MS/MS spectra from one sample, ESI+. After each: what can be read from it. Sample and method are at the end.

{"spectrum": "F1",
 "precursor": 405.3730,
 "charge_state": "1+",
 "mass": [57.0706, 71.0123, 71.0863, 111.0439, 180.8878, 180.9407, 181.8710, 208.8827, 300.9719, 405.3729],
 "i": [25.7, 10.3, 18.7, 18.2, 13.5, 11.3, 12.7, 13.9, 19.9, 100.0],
 "ion": ["C4H9+", "C3H3O2+", "C5H11+", "C6H7O2+", "", "", "", "", "", "C27H49O2+ precursor"]}
Tentative composition C27H49O2+. Estimated probability 0.51. Retention 157 s. Energy setting: 40.
Structure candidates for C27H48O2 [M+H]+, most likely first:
- 4-henicosoxyphenol, CCCCCCCCCCCCCCCCCCCCCOc1ccc(O)cc1 0.27
- 3,4,5-triheptylbenzene-1,2-diol, CCCCCCCc1cc(O)c(O)c(CCCCCCC)c1CCCCCCC 0.04
- 3-henicosoxyphenol, CCCCCCCCCCCCCCCCCCCCCOc1cccc(O)c1 0.03
- other 0.66

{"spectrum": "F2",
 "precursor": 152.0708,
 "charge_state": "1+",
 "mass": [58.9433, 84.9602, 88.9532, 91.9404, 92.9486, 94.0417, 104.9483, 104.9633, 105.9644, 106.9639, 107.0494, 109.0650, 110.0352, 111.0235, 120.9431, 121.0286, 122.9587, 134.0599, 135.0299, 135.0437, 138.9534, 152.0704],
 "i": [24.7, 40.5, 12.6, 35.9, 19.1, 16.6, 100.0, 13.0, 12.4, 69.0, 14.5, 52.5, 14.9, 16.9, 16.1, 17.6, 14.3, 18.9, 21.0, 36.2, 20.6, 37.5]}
Ion formula C8H10NO2+; adduct and structure open. Possibly formed in the source. The spectrum may be mixed. Retention 157 s. Energy setting: 40.

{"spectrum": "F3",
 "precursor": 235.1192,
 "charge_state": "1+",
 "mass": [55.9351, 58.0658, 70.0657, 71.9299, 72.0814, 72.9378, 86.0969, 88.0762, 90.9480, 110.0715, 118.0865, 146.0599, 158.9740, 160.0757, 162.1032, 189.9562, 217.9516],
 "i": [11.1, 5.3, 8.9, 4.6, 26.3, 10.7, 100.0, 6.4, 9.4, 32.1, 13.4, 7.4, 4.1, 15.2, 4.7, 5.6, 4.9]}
Formula candidates: C11H15N4O2+ (63% of fragment height). Under C11H15N4O2+: fragment formulas: 162.1032 C9H12N3+, 160.0757 C10H10NO+, 146.0599 C9H8NO+, 118.0865 C5H12NO2+, 110.0715 C5H8N3+, 88.0762 C4H10NO+, 86.0969 C5H12N+, 72.0814 C4H10N+, 70.0657 C4H8N+, 58.0658 C3H8N+. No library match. The spectrum may be mixed. Retention 158 s. Energy setting: 40.

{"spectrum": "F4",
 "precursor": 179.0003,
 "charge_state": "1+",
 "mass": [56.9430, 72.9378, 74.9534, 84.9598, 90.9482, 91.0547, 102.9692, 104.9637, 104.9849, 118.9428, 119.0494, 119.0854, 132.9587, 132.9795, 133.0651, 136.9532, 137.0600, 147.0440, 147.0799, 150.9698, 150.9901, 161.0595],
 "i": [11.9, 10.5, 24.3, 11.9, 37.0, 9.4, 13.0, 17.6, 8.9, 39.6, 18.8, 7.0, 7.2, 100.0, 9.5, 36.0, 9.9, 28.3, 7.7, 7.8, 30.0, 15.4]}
Likely inorganic or metal-containing ion. Estimated probability 0.80. The spectrum may be mixed. Retention 158 s. Energy setting: 40.

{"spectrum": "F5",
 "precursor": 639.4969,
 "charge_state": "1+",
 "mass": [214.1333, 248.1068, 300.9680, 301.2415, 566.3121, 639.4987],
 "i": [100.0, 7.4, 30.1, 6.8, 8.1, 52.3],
 "ion": ["C13H19NaO+•", "", "", "", "", "C39H68NaO5+ precursor"]}
Tentative composition C39H68NaO5+. Retention 158 s. Energy setting: 40.

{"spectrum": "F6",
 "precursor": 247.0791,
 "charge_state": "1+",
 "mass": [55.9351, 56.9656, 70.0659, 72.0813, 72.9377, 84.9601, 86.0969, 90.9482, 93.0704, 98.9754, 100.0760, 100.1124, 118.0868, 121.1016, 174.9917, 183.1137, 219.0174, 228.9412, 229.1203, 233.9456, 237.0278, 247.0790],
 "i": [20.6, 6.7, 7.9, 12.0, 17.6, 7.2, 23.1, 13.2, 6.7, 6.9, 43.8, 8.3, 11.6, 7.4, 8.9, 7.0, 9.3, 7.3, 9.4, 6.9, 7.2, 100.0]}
By mass alone: 121.1016 C9H13+, 100.0760 C5H10NO+, 93.0704 C7H9+, 72.0813 C4H10N+, 70.0659 C4H8N+. Often a marker: 70.0659 (proline immonium); isomers are possible. No formula scored well. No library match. The spectrum may be mixed. Retention 158 s. Energy setting: 40.

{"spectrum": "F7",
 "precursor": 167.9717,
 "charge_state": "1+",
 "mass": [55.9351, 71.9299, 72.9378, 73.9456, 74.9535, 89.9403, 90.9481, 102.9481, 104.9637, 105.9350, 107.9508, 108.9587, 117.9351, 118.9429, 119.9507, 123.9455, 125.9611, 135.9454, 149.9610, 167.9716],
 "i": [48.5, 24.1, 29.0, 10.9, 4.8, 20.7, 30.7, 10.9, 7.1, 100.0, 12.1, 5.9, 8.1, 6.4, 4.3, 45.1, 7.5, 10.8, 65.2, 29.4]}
Likely inorganic or metal-containing ion. Estimated probability 0.80. Retention 158 s. Energy setting: 40.

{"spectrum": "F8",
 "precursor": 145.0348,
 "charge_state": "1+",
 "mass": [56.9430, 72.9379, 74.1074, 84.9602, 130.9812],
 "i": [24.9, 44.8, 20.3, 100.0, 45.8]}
Likely inorganic or metal-containing ion. Estimated probability 0.80. The spectrum may be mixed. Retention 159 s. Energy setting: 40.

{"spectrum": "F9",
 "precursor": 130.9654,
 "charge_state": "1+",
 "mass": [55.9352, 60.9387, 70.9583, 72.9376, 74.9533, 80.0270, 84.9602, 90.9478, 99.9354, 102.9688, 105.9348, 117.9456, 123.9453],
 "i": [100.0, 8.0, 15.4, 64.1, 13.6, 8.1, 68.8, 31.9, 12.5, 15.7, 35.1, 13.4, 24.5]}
Likely inorganic or metal-containing ion. Estimated probability 0.80. The spectrum may be mixed. Retention 159 s. Energy setting: 40.

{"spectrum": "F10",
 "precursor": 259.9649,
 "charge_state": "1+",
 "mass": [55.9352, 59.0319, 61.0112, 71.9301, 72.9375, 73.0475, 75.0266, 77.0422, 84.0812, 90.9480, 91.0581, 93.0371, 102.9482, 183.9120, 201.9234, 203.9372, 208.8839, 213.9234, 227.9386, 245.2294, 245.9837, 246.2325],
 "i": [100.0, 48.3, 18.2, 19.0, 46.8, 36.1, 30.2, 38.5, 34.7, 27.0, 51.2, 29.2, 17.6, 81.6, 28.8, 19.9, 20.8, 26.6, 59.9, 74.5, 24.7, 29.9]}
Neutral losses: CH4O to 227.9386. No formula scored well. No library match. The spectrum may be mixed. Retention 159 s. Energy setting: 40.

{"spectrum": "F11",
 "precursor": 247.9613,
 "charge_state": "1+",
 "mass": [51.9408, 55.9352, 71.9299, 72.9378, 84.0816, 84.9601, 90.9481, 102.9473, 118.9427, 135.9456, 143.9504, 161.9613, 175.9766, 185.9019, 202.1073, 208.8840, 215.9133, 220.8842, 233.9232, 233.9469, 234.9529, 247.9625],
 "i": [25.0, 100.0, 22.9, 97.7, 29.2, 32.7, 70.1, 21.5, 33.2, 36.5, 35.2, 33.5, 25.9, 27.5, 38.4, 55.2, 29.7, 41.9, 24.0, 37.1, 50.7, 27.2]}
Likely inorganic or metal-containing ion. Estimated probability 0.80. The spectrum may be mixed. Retention 159 s. Energy setting: 40.

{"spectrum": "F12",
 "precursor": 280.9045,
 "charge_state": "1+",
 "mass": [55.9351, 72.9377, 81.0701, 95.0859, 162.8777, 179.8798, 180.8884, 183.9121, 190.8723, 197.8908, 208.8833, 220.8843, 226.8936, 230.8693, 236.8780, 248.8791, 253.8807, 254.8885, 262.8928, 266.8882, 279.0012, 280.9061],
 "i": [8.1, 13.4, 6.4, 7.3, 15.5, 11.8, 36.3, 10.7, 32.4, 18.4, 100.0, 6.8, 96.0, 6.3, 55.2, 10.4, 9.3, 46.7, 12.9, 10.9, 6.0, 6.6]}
Likely inorganic or metal-containing ion. Estimated probability 0.80. The spectrum may be mixed. Retention 160 s. Energy setting: 40.

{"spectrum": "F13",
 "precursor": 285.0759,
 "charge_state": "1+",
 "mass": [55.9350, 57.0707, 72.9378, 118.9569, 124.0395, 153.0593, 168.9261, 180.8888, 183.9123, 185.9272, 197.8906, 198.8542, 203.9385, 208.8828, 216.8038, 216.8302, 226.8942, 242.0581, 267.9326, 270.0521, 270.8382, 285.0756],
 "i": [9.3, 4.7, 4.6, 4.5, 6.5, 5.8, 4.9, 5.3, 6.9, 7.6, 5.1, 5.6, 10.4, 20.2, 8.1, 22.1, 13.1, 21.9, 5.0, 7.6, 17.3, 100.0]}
Tentative composition C16H13O5+. The spectrum may be mixed. Retention 160 s. Energy setting: 40.

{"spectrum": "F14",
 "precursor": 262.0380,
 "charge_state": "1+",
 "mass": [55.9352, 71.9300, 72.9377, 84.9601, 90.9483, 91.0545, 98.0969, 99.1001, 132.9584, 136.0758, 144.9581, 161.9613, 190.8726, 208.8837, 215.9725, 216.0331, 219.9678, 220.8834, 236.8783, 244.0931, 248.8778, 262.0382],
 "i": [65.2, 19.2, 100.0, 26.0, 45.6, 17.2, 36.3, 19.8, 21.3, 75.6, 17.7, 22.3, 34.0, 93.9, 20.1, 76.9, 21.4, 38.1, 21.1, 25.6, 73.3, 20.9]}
Likely formula C9H11NO6S ([M+H]+, ion C9H12NO6S+). Some main peaks are unassigned, so the spectrum may be mixed. The spectrum may be mixed. Retention 160 s. Energy setting: 40.

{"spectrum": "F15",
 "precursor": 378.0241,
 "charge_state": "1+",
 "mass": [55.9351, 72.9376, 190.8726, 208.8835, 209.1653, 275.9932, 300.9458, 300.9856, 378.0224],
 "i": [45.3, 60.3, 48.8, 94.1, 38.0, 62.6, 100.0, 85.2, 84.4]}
Likely inorganic or metal-containing ion. Estimated probability 0.65. Retention 160 s. Energy setting: 40.

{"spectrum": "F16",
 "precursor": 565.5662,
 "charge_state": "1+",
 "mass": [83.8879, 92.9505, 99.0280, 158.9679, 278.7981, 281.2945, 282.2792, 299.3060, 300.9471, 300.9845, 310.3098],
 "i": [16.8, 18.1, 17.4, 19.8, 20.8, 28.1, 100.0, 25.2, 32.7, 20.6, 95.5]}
Tentative composition C36H73N2O2+. This scan alone may not settle the call. Retention 160 s. Energy setting: 40.

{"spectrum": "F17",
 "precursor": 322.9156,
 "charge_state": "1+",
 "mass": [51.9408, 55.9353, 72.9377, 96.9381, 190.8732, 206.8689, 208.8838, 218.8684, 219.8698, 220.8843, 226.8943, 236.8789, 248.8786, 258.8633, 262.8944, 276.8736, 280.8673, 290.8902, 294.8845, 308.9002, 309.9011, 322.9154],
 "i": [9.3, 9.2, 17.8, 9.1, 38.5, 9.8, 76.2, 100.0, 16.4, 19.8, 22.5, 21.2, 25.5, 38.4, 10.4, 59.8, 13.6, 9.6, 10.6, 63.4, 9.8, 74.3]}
Likely inorganic or metal-containing ion. Estimated probability 0.80. Retention 160 s. Energy setting: 40.

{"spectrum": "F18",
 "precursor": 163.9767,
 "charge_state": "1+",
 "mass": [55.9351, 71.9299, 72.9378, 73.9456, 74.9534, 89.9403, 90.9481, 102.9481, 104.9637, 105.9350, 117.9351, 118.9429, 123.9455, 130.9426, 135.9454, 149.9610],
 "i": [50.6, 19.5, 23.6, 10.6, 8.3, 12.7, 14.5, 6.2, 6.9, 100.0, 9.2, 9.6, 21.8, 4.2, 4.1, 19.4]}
Likely inorganic or metal-containing ion. Estimated probability 0.80. Retention 160 s. Energy setting: 40.

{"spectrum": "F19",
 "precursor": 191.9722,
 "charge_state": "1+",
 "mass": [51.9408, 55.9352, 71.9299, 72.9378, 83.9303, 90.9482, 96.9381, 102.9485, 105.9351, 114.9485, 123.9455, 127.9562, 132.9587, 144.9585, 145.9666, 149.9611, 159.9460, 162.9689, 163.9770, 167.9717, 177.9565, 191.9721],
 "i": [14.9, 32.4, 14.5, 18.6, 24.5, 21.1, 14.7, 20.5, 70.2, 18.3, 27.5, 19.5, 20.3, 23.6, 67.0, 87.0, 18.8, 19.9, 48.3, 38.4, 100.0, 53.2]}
Likely inorganic or metal-containing ion. Estimated probability 0.80. The spectrum may be mixed. Retention 160 s. Energy setting: 40.

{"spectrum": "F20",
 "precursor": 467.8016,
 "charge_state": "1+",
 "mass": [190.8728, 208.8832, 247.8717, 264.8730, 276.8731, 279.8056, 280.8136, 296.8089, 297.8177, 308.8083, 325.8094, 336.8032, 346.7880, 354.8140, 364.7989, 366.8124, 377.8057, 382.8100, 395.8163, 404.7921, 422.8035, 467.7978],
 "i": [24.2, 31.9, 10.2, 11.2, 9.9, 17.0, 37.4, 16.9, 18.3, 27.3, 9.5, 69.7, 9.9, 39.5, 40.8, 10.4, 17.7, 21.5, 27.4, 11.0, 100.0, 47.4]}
Likely inorganic or metal-containing ion. Estimated probability 0.80. Retention 160 s. Energy setting: 40.

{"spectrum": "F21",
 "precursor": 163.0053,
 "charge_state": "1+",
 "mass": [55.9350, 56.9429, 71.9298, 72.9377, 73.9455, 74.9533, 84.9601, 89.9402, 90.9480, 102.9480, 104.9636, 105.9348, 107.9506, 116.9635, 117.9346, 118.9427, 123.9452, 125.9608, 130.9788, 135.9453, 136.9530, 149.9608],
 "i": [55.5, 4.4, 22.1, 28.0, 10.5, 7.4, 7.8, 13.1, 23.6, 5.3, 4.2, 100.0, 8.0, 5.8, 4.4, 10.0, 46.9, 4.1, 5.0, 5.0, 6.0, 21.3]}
Likely inorganic or metal-containing ion. Estimated probability 0.80. The spectrum may be mixed. Retention 160 s. Energy setting: 40.

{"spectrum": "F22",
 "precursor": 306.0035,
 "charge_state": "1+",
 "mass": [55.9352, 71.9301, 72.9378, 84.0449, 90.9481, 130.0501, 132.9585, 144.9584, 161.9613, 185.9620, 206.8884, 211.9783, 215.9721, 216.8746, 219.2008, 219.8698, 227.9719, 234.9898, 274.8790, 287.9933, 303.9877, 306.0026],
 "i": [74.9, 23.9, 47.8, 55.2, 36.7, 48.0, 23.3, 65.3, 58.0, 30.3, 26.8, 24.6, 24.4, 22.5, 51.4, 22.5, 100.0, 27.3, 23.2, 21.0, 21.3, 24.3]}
Likely inorganic or metal-containing ion. Estimated probability 0.80. The spectrum may be mixed. Retention 160 s. Energy setting: 40.

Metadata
Sample origin: Triticum aestivum
Acquired on: Thermo Q Exactive HF-X Orbitrap
Sample metadata: method: positive polarity, C18; material: grain; strain: Zhoumai 22; extract: 80% methanol; cultivar: ZM22; sample source: wheat grains
Study: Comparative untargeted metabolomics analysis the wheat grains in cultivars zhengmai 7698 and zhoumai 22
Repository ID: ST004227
